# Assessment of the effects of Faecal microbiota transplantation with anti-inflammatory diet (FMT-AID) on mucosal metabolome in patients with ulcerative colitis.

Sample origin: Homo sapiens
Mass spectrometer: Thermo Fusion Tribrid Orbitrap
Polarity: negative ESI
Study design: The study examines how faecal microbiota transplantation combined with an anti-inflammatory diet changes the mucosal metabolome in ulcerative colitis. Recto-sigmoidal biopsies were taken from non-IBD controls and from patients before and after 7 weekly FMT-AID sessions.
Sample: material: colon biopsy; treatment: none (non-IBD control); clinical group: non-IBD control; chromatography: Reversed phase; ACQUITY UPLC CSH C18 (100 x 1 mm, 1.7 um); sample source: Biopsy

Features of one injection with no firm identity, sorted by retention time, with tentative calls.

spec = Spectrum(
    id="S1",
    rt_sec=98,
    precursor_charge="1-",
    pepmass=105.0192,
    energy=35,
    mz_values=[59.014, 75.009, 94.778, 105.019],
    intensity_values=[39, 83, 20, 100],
    ion=["C2H3O2- loss of CH2O2", "C2H3O3- loss of CH2O", "", "precursor"]
)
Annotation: The ion is C3H5O4-. Class: Organooxygen compounds.

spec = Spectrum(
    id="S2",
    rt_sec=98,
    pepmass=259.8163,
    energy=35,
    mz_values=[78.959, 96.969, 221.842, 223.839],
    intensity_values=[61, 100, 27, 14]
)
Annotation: Reads as inorganic or metal-containing ion.

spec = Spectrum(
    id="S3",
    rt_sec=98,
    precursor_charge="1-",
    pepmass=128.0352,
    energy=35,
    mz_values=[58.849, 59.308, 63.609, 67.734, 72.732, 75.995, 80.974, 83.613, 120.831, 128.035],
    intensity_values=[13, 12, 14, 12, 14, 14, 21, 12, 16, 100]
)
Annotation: The ion is C5H6NO3-. A better scan would help confirm this. Much of the strong signal is not assigned to this ion.

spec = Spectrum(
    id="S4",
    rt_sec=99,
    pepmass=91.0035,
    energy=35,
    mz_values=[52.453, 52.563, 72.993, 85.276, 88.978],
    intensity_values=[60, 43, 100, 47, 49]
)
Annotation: The ion is C2H3O4-. A better scan would help confirm this. Much of the strong signal is not assigned to this ion.

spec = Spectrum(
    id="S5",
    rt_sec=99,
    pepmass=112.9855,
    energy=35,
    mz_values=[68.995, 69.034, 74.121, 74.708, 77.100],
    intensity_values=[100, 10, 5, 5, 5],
    ion=["CF3- loss of CO2", "", "", "", ""]
)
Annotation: [M-H]- of C2HF3O2, probably Trifluoroacetic acid, O=C(O)C(F)(F)F.
Chance of each structure for C2HF3O2 [M-H]-: Trifluoroacetic acid, O=C(O)C(F)(F)F: 0.78; something else: 0.22

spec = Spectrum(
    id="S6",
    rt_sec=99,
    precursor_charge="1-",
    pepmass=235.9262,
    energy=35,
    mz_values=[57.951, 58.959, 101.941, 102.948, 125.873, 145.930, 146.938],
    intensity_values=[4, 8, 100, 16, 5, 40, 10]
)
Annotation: Reads as inorganic or metal-containing ion.

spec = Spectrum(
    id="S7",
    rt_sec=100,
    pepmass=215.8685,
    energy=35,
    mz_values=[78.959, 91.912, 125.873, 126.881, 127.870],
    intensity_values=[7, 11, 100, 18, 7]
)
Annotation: Reads as inorganic or metal-containing ion.

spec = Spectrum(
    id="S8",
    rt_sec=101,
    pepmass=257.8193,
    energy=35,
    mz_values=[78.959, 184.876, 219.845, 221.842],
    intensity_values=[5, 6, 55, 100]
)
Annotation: Reads as inorganic or metal-containing ion.

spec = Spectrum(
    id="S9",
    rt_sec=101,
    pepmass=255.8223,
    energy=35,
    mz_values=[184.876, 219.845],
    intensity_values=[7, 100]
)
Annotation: Reads as inorganic or metal-containing ion.

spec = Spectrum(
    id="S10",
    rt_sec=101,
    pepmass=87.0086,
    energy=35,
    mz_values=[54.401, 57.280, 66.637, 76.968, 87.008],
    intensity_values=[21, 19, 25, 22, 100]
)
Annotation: Tentative composition C3H3O3-. This ion alone may not settle the call.

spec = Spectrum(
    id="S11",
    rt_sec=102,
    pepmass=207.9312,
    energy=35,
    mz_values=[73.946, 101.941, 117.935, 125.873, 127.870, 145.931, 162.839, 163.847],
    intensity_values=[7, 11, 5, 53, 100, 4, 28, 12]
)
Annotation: Reads as inorganic or metal-containing ion. The spectrum may be mixed.

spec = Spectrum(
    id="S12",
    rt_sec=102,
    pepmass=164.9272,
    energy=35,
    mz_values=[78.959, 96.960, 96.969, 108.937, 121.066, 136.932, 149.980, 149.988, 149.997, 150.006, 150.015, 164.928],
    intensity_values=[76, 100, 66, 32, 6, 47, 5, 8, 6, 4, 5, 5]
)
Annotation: Reads as inorganic or metal-containing ion. The spectrum may be mixed.

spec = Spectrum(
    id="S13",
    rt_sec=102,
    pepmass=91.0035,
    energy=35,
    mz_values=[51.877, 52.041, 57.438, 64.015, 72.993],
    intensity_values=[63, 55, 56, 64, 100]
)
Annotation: The ion is C2H3O4-. A better scan would help confirm this. Much of the strong signal is not assigned to this ion.

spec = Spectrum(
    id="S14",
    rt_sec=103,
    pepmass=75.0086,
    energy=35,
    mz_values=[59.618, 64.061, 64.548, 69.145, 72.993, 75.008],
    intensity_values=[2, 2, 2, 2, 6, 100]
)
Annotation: The ion is C2H3O3-. A better scan would help confirm this.

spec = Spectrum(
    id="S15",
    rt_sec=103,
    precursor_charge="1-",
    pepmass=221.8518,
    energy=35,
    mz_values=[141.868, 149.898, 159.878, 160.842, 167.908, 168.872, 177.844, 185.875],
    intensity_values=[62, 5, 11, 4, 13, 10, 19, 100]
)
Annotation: Reads as inorganic or metal-containing ion.

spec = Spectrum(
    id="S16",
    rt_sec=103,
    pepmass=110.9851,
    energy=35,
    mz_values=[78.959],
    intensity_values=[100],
    ion=["O3P- metaphosphate"]
)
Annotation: [M-H]- of CH5O4P, probably Methyl dihydrogen phosphate, COP(=O)(O)O.
Chance of each structure for CH5O4P [M-H]-: Methyl dihydrogen phosphate, COP(=O)(O)O: 0.81; something else: 0.19
